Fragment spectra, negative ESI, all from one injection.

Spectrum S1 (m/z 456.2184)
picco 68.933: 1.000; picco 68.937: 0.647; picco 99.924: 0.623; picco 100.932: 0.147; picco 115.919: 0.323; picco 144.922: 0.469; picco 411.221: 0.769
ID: Tentative composition C29H30NO4-. Some main peaks are unassigned, so the spectrum may be mixed. Eluted at 11.0 min. Energy setting: 21.5.

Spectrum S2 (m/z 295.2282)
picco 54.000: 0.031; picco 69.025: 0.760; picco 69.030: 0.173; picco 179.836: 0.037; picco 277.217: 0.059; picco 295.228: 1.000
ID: Tentative composition C18H31O3-. Eluted at 11.3 min. Energy setting: 21.5.

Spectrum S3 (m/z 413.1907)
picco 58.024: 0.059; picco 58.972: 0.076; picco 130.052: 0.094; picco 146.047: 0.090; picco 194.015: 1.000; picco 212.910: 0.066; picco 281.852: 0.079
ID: Likely formula C23H30N2O3S ([M-H]-, ion C23H29N2O3S-). Eluted at 11.4 min. Energy setting: 21.5.
Peaks:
- m/z 194.015 C8H6N2O2S-•
Possible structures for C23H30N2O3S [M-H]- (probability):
- Cc1ccc2nc(S(=O)(=O)Cc3cc(C(C)(C)C)c(O)c(C(C)(C)C)c3)[nH]c2c1 (in silico): 0.15
- not listed: 0.85

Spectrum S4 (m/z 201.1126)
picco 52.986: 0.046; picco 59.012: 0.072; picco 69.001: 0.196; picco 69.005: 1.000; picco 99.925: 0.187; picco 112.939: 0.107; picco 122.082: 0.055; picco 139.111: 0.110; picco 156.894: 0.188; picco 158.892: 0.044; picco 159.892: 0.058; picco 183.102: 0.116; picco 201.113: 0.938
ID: Reads as inorganic or metal-containing ion. A better scan would help confirm this. The spectrum may be mixed. Eluted at 11.5 min. Energy setting: 21.5.

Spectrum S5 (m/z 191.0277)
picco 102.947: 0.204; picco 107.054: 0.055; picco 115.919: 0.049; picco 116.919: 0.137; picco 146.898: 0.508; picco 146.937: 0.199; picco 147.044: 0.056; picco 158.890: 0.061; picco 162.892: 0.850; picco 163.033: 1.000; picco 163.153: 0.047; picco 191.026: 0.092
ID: Reads as inorganic or metal-containing ion. The spectrum may be mixed. Eluted at 11.7 min. Energy setting: 21.5.

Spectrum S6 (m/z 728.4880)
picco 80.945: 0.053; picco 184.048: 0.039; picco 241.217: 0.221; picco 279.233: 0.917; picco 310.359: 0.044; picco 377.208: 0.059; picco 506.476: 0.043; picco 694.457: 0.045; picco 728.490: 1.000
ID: Likely formula C39H72NO9P ([M-H]-, ion C39H71NO9P-). Class: Glycerophospholipids. Eluted at 11.9 min. Energy setting: 21.5.
Peaks:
- m/z 241.217 C15H29O2-
- m/z 279.233 C18H31O2-
- m/z 728.490 C39H71NO9P- (precursor)

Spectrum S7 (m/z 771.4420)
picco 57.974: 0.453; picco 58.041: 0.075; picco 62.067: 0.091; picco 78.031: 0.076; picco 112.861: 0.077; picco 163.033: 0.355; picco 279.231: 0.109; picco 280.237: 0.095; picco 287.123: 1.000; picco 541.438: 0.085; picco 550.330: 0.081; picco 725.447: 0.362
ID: Tentative composition C38H67F3O10P-. This ion alone may not settle the call. Eluted at 12.1 min. Energy setting: 21.5.
Peaks:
- m/z 279.231 C16H30F3-
- m/z 541.438 C32H62O4P-

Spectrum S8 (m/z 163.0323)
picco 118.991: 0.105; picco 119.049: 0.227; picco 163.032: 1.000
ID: Reads as inorganic or metal-containing ion. A better scan would help confirm this. The spectrum may be mixed. Eluted at 12.1 min. Energy setting: 21.5.

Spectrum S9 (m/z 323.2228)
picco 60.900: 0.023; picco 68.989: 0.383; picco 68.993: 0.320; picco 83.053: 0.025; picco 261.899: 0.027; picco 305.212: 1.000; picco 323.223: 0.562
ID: Tentative composition C19H31O4-. Eluted at 12.2 min. Energy setting: 21.5.
Peaks:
- m/z 305.212 C19H29O3-
- m/z 323.223 C19H31O4- (precursor)

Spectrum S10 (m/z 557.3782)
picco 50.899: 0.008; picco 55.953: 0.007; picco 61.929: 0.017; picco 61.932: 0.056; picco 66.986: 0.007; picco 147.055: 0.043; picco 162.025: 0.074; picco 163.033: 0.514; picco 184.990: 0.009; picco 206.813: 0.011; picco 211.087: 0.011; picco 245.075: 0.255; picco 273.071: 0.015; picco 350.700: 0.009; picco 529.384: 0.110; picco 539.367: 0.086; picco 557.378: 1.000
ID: Neutral losses: H2O to 539.367, CO to 529.384. Eluted at 12.3 min. Energy setting: 21.5.

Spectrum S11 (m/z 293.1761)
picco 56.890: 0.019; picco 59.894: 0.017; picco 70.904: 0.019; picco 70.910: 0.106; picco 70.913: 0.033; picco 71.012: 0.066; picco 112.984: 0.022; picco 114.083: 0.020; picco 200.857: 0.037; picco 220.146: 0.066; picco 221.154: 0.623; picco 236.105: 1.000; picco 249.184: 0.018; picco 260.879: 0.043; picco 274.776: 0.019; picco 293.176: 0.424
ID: Composition C17H25O4-; not identified further. A better scan would help confirm this. Eluted at 12.3 min. Energy setting: 21.5.
Peaks:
- m/z 221.154 C14H21O2-
- m/z 236.105 C13H16O4-•
- m/z 293.176 C17H25O4- (precursor)

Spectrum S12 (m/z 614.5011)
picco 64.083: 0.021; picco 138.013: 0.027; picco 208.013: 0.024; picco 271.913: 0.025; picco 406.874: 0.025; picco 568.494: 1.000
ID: Tentative composition C35H68NO7-. Eluted at 12.4 min. Energy setting: 21.5.
Peaks:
- m/z 568.494 C34H66NO5-

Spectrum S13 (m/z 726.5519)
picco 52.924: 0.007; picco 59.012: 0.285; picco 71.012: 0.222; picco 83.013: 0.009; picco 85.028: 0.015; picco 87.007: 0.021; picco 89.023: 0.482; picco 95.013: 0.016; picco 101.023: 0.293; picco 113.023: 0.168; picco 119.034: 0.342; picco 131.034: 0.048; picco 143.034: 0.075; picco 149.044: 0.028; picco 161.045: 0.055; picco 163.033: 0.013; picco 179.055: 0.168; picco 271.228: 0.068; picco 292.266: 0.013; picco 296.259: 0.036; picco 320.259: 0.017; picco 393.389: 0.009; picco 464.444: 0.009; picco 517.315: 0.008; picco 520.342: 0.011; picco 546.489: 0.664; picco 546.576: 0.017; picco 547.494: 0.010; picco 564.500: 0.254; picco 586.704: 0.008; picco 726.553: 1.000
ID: Tentative composition C41H76NO9-. Eluted at 12.7 min. Energy setting: 21.5.

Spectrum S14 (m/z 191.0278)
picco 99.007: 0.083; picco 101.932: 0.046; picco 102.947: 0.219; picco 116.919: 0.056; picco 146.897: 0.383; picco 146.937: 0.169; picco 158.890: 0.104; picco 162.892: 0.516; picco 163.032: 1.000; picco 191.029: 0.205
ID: Reads as inorganic or metal-containing ion. The spectrum may be mixed. Eluted at 12.9 min. Energy setting: 21.5.

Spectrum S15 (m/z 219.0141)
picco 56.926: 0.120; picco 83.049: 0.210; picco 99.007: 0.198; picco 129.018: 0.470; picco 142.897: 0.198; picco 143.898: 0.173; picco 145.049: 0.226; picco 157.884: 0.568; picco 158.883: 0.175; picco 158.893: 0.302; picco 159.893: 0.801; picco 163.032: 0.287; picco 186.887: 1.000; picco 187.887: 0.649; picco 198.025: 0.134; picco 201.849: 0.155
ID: Reads as inorganic or metal-containing ion. The spectrum may be mixed. Eluted at 13.0 min. Energy setting: 21.5.

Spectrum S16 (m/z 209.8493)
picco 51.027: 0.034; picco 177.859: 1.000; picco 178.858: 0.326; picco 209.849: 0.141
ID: Reads as inorganic or metal-containing ion. A better scan would help confirm this. Eluted at 13.0 min. Energy setting: 21.5.

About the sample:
Sample origin: Solanum lycopersicum
Acquired on: Thermo Q Exactive Plus Orbitrap
Preparation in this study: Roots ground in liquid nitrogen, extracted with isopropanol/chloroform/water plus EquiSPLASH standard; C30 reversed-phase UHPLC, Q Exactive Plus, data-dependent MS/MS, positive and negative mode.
Method: C30 reversed phase, negative mode
Extract: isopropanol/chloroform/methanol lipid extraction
Treatment: control (no waterlogging)
Strain: Moneymaker
Material: roots
Data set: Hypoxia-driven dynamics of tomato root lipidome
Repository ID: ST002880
